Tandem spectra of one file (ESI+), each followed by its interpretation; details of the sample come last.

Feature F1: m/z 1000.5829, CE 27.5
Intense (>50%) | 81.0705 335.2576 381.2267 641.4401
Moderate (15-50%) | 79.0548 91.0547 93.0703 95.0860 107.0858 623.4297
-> Tentative composition C51H86NO18+. (p = 0.63).
Assigned peaks: 79.0548: C6H7+; 81.0705: C6H9+; 91.0547: C7H7+; 93.0703: C7H9+; 95.0860: C7H11+; 107.0858: C8H11+; 335.2576: C21H35O3+; 381.2267: C21H33O6+; 623.4297: C39H59O6+; 641.4401: C39H61O7+

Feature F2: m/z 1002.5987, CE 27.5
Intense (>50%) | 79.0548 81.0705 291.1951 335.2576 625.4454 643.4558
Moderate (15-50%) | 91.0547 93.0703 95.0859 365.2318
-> Likely formula C51H84O18 ([M+NH4]+, ion C51H88NO18+). (p = 0.79).
Assigned peaks: 79.0548: C6H7+; 81.0705: C6H9+; 91.0547: C7H7+; 93.0703: C7H9+; 95.0859: C7H11+; 291.1951: C18H27O3+; 335.2576: C21H35O3+; 365.2318: C21H33O5+; 625.4454: C39H61O6+; 643.4558: C39H63O7+

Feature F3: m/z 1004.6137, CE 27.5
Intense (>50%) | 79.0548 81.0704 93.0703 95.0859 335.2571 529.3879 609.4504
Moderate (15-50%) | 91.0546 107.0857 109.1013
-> Fragments with one fitting formula: 109.1013 C8H13+, 107.0857 C8H11+, 95.0859 C7H11+, 93.0703 C7H9+, 91.0546 C7H7+, 81.0704 C6H9+, 79.0548 C6H7+. No formula scored well. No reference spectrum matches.

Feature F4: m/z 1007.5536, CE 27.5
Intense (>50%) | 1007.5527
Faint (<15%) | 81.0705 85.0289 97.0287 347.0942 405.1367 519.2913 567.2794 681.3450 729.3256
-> Tentative composition C51H84NaO18+. (p = 0.63).
Assigned peaks: 81.0705: C6H9+; 85.0289: C4H5O2+; 97.0287: C5H5O2+; 347.0942: C12H20NaO10+; 405.1367: C15H26NaO11+; 681.3450: C33H54NaO13+; 1007.5527: precursor

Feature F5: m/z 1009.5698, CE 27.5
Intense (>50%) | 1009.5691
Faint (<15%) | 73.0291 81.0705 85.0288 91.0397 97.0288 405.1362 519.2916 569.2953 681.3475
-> Fragments with one fitting formula: 97.0288 C5H5O2+, 91.0397 C3H7O3+, 85.0288 C4H5O2+, 81.0705 C6H9+, 73.0291 C3H5O2+. No formula scored well. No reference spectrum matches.

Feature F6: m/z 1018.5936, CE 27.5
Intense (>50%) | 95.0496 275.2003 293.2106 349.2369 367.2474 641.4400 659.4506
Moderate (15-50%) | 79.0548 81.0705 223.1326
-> Tentative composition C51H88NO19+. (p = 0.56).
Assigned peaks: 79.0548: C6H7+; 81.0705: C6H9+; 95.0496: C6H7O+; 223.1326: C13H19O3+; 275.2003: C18H27O2+; 293.2106: C18H29O3+; 349.2369: C21H33O4+; 367.2474: C21H35O5+; 641.4400: C39H61O7+; 659.4506: C39H63O8+

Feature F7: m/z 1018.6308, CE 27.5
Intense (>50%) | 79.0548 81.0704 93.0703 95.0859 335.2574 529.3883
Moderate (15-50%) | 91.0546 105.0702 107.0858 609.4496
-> Tentative composition C52H92NO18+. (p = 0.67).
Assigned peaks: 79.0548: C6H7+; 81.0704: C6H9+; 91.0546: C7H7+; 93.0703: C7H9+; 95.0859: C7H11+; 105.0702: C8H9+; 107.0858: C8H11+; 335.2574: C21H35O3+

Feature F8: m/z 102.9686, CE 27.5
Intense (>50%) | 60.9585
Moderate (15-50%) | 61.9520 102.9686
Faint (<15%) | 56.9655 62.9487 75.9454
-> Reads as inorganic or metal-containing ion. (p = 0.80).

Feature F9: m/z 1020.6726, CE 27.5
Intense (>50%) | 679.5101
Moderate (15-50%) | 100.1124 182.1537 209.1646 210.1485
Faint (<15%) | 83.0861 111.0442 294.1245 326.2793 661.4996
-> Fragments with one fitting formula: 100.1124 C6H14N+, 83.0861 C6H11+. No formula scored well. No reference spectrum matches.

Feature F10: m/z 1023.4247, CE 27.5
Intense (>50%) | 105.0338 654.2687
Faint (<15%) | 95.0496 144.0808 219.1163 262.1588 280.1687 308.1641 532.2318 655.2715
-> Fragments with one fitting formula: 144.0808 C10H10N+, 95.0496 C6H7O+. No formula scored well. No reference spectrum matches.

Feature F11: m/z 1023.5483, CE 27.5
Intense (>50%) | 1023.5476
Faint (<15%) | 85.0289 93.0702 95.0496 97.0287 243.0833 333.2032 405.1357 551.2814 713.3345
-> Likely formula C51H84O19 ([M+Na]+, ion C51H84NaO19+). (p = 0.76).
Assigned peaks: 85.0289: C4H5O2+; 93.0702: C7H9+; 95.0496: C6H7O+; 97.0287: C5H5O2+; 243.0833: C9H16NaO6+; 333.2032: C18H30NaO4+; 405.1357: C15H26NaO11+; 713.3345: C33H54NaO15+; 1023.5476: precursor

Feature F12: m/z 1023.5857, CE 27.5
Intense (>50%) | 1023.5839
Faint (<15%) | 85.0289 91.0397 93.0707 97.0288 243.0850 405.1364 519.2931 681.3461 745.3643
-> Tentative composition C52H88NaO18+. (p = 0.51).
Assigned peaks: 85.0289: C4H5O2+; 91.0397: C3H7O3+; 93.0707: C7H9+; 97.0288: C5H5O2+; 243.0850: C9H16NaO6+; 405.1364: C15H26NaO11+; 519.2931: C27H44NaO8+; 1023.5839: precursor

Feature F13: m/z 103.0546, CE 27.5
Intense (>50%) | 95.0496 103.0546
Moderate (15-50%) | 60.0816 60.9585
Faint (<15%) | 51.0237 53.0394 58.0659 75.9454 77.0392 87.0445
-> Tentative composition C8H7+. The call may need more than this one scan.

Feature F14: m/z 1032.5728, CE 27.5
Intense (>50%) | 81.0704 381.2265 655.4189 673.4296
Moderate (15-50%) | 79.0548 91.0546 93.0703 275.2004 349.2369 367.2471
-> Likely formula C51H82O20 ([M+NH4]+, ion C51H86NO20+). (p = 0.90).
Assigned peaks: 79.0548: C6H7+; 81.0704: C6H9+; 91.0546: C7H7+; 93.0703: C7H9+; 275.2004: C18H27O2+; 349.2369: C21H33O4+; 367.2471: C21H35O5+; 381.2265: C21H33O6+; 655.4189: C39H59O8+; 673.4296: C39H61O9+

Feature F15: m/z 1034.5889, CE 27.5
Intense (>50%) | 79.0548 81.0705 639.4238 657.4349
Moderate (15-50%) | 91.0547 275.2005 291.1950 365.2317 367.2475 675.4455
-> Tentative composition C51H88NO20+. (p = 0.59).
Assigned peaks: 79.0548: C6H7+; 81.0705: C6H9+; 91.0547: C7H7+; 275.2005: C18H27O2+; 291.1950: C18H27O3+; 365.2317: C21H33O5+; 367.2475: C21H35O5+; 657.4349: C39H61O8+; 675.4455: C39H63O9+

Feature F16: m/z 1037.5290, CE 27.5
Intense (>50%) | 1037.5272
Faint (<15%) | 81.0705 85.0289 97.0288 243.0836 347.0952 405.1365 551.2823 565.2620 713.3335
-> Tentative composition C51H82NaO20+. (p = 0.60).
Assigned peaks: 81.0705: C6H9+; 85.0289: C4H5O2+; 97.0288: C5H5O2+; 243.0836: C9H16NaO6+; 347.0952: C12H20NaO10+; 405.1365: C15H26NaO11+; 713.3335: C33H54NaO15+; 1037.5272: precursor

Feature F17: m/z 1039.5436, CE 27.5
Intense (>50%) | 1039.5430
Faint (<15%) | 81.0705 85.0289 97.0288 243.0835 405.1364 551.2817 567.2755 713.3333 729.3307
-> Fragments with one fitting formula: 97.0288 C5H5O2+, 85.0289 C4H5O2+, 81.0705 C6H9+. No formula scored well. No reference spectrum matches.

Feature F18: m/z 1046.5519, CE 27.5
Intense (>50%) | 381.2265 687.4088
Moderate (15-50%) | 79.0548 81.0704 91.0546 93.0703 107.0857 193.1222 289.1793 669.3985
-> Tentative composition C51H84NO21+. (p = 0.84).
Assigned peaks: 79.0548: C6H7+; 81.0704: C6H9+; 91.0546: C7H7+; 93.0703: C7H9+; 107.0857: C8H11+; 193.1222: C12H17O2+; 289.1793: C18H25O3+; 381.2265: C21H33O6+; 669.3985: C39H57O9+; 687.4088: C39H59O10+

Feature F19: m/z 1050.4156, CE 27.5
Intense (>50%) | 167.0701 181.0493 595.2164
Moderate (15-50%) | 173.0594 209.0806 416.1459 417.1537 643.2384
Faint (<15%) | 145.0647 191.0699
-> Likely formula C50H64O23 ([M+NH4]+, ion C50H68NO23+). Likely class: Lignan glycosides. (p = 0.87).
Assigned peaks: 145.0647: C10H9O+; 167.0701: C9H11O3+; 173.0594: C11H9O2+; 181.0493: C9H9O4+; 191.0699: C11H11O3+; 209.0806: C11H13O4+; 416.1459: C22H24O8+•; 417.1537: C22H25O8+; 595.2164: C32H35O11+; 643.2384: C33H39O13+

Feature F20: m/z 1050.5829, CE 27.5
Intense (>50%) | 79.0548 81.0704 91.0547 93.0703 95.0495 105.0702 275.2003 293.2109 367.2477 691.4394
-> Fragments with one fitting formula: 105.0702 C8H9+, 95.0495 C6H7O+, 93.0703 C7H9+, 91.0547 C7H7+, 81.0704 C6H9+, 79.0548 C6H7+. No formula scored well. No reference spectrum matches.

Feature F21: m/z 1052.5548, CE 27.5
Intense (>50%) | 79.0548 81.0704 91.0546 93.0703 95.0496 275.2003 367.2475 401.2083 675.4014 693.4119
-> Fragments with one fitting formula: 95.0496 C6H7O+, 93.0703 C7H9+, 91.0546 C7H7+, 81.0704 C6H9+, 79.0548 C6H7+. No formula scored well. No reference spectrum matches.

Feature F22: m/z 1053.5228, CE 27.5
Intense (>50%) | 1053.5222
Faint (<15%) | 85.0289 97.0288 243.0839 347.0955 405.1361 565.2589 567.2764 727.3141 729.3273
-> Fragments with one fitting formula: 97.0288 C5H5O2+, 85.0289 C4H5O2+. No formula scored well. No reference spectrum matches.

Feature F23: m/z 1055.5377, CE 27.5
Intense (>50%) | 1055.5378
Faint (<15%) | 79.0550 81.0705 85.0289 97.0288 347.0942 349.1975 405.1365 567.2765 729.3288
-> Tentative composition C51H84NaO21+. (p = 0.64).
Assigned peaks: 79.0550: C6H7+; 81.0705: C6H9+; 85.0289: C4H5O2+; 97.0288: C5H5O2+; 347.0942: C12H20NaO10+; 349.1975: C18H30NaO5+; 405.1365: C15H26NaO11+; 729.3288: C33H54NaO16+; 1055.5378: precursor

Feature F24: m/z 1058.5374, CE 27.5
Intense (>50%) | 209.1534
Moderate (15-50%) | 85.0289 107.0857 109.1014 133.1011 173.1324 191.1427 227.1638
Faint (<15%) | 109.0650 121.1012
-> Fragments with one fitting formula: 173.1324 C13H17+, 133.1011 C10H13+, 121.1012 C9H13+, 109.1014 C8H13+, 109.0650 C7H9O+, 107.0857 C8H11+, 85.0289 C4H5O2+. No formula scored well. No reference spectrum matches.

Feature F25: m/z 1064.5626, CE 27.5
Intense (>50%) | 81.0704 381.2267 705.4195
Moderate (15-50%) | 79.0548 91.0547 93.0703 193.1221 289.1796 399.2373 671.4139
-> Tentative composition C51H86NO22+. (p = 0.84).
Assigned peaks: 79.0548: C6H7+; 81.0704: C6H9+; 91.0547: C7H7+; 93.0703: C7H9+; 193.1221: C12H17O2+; 289.1796: C18H25O3+; 381.2267: C21H33O6+; 399.2373: C21H35O7+; 671.4139: C39H59O9+; 705.4195: C39H61O11+

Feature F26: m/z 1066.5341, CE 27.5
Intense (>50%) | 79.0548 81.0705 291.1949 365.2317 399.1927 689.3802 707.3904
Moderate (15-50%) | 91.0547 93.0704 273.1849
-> Fragments with one fitting formula: 93.0704 C7H9+, 91.0547 C7H7+, 81.0705 C6H9+, 79.0548 C6H7+. No formula scored well. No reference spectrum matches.

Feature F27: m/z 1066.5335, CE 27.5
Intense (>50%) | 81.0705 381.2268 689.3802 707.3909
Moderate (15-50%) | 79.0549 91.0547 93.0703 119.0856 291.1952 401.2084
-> Fragments with one fitting formula: 119.0856 C9H11+, 93.0703 C7H9+, 91.0547 C7H7+, 81.0705 C6H9+, 79.0549 C6H7+. No formula scored well. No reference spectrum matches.

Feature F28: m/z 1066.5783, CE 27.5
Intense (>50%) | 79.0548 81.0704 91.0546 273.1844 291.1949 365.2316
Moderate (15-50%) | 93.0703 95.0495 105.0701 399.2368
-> Tentative composition C51H88NO22+. (p = 0.87).
Assigned peaks: 79.0548: C6H7+; 81.0704: C6H9+; 91.0546: C7H7+; 93.0703: C7H9+; 95.0495: C6H7O+; 105.0701: C8H9+; 273.1844: C18H25O2+; 291.1949: C18H27O3+; 365.2316: C21H33O5+; 399.2368: C21H35O7+

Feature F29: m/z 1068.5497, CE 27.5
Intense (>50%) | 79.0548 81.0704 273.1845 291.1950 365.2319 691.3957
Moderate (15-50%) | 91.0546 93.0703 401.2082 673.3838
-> Fragments with one fitting formula: 93.0703 C7H9+, 91.0546 C7H7+, 81.0704 C6H9+, 79.0548 C6H7+. No formula scored well. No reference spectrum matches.

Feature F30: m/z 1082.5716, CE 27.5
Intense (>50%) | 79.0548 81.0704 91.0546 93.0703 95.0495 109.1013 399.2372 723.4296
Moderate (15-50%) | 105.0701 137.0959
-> Fragments with one fitting formula: 109.1013 C8H13+, 105.0701 C8H9+, 95.0495 C6H7O+, 93.0703 C7H9+, 91.0546 C7H7+, 81.0704 C6H9+, 79.0548 C6H7+. No formula scored well. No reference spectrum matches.

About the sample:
Study organism: Aconitum carmichaelii
Mass spectrometer: Q Exactive
Data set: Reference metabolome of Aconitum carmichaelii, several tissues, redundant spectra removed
